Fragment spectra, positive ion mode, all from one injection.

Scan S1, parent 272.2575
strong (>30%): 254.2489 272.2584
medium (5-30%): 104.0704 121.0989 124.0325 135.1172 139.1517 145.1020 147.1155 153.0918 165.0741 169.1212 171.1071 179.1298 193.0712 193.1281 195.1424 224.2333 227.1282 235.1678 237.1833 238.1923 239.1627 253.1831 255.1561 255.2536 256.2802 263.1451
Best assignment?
Ion formula probably C16H34NO2+. A better scan would help confirm this. Retention 5.0 min.

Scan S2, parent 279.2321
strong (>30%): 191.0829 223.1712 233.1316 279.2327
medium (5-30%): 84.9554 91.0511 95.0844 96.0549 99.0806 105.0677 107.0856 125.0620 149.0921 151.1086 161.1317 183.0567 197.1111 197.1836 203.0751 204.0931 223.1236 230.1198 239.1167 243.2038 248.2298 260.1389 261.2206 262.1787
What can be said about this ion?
Ion formula probably C18H31O2+. Some main peaks are unassigned, so the spectrum may be mixed. Retention 4.9 min.

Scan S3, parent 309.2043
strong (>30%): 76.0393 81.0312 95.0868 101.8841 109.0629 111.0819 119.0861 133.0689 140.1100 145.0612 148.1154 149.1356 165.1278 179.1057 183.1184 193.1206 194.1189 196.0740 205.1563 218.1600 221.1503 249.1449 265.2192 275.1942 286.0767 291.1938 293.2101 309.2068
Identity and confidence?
Ion formula probably C18H29O4+. A better scan would help confirm this. Some main peaks are unassigned, so the spectrum may be mixed. Retention 4.7 min.

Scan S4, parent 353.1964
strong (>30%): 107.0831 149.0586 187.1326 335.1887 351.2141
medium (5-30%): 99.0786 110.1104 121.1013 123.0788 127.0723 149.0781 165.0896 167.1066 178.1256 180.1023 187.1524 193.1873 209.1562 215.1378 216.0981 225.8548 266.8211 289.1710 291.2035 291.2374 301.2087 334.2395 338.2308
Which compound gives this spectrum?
Ion formula probably C19H29O6+. Some main peaks are unassigned, so the spectrum may be mixed. Retention 4.9 min.

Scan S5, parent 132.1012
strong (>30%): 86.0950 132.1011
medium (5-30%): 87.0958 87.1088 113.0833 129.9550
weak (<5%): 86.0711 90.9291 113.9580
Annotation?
Ion formula probably C6H14NO2+. A better scan would help confirm this. Retention 5.0 min.

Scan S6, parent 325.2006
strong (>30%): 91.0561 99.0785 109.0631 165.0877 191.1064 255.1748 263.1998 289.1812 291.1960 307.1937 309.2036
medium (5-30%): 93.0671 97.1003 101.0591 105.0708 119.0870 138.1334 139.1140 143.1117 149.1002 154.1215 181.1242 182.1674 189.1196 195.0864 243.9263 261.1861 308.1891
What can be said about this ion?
Ion formula probably C18H29O5+. Retention 4.9 min.

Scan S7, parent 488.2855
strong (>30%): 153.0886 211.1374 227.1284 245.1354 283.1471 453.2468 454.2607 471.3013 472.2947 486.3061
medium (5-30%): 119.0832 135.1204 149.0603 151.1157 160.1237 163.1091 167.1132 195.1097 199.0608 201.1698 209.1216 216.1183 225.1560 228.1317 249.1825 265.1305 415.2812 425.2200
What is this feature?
Precursor loses H2O + NH3 to 453.2468. Formula: undetermined. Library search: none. Retention 4.9 min.

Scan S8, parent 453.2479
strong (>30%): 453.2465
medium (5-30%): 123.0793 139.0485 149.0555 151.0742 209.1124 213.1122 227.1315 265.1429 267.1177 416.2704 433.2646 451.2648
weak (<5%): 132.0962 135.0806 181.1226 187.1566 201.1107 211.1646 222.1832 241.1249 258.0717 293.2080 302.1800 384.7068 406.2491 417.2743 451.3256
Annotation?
Low-mass fragments fit 135.0806 C9H11O+. Formula: undetermined. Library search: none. Retention 4.8 min.

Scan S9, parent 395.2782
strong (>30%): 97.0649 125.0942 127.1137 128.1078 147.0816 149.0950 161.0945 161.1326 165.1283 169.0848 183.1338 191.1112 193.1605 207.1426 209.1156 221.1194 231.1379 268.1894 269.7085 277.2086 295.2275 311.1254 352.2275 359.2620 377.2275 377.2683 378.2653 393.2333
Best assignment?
Ion formula probably C23H39O5+. A better scan would help confirm this. Some main peaks are unassigned, so the spectrum may be mixed. Retention 4.6 min.

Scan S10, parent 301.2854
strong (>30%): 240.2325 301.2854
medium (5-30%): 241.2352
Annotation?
Likely lauramidopropyl dimethylamine oxide, CCCCCCCCCCCC(=O)NCCC[N+](C)(C)[O-] or a close isomer (C17H36N2O2, [M+H]+). Class: Fatty Acyls. Confidence 0.76. Retention 4.8 min.
Candidates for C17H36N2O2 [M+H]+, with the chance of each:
  lauramidopropyl dimethylamine oxide, CCCCCCCCCCCC(=O)NCCC[N+](C)(C)[O-] 0.76
  not listed 0.24
Peak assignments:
  301.2854 C17H37N2O2+ precursor
  240.2325 C15H30NO+ (C2H7NO lost)

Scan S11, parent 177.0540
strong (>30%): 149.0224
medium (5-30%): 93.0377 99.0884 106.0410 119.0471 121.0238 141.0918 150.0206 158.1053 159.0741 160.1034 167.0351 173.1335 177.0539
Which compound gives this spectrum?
Composition C10H9O3+; not identified further. A better scan would help confirm this. Some main peaks are unassigned, so the spectrum may be mixed. Retention 4.7 min.

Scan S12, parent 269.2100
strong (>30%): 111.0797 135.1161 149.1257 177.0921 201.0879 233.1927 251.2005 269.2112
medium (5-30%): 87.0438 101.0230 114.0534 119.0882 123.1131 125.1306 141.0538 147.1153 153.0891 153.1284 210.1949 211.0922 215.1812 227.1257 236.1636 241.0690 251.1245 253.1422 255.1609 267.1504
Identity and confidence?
Ion formula probably C16H29O3+. A better scan would help confirm this. Some main peaks are unassigned, so the spectrum may be mixed. Retention 4.6 min.

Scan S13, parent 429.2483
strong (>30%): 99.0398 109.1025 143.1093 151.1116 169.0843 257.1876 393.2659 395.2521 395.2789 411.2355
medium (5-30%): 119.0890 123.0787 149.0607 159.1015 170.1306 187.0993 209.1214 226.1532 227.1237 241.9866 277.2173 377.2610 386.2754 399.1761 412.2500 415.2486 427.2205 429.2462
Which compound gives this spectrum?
Ion formula probably C22H37O8+. Some main peaks are unassigned, so the spectrum may be mixed. Retention 4.6 min.

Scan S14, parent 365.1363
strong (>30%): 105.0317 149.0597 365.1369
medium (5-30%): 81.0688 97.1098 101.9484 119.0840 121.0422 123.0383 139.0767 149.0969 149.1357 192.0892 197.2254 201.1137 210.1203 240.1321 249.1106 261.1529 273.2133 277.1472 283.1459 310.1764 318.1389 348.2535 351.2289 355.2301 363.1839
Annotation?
Ion formula probably C20H22NaO5+. Retention 4.8 min.

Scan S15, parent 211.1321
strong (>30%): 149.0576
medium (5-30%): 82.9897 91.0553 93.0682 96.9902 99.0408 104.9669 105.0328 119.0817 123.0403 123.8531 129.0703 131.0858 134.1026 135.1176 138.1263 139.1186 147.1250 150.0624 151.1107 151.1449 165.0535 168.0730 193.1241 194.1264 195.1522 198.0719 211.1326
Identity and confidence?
Composition C12H19O3+; not identified further. A better scan would help confirm this. Some main peaks are unassigned, so the spectrum may be mixed. Retention 4.6 min.

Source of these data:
Sample origin: Homo sapiens
Acquired on: maXis
Preparation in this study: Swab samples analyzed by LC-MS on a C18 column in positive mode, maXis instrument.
Sample metadata: method: C18 column, positive mode, maXis; material: skin swab, ear
Dataset: Surferbiome London
MassIVE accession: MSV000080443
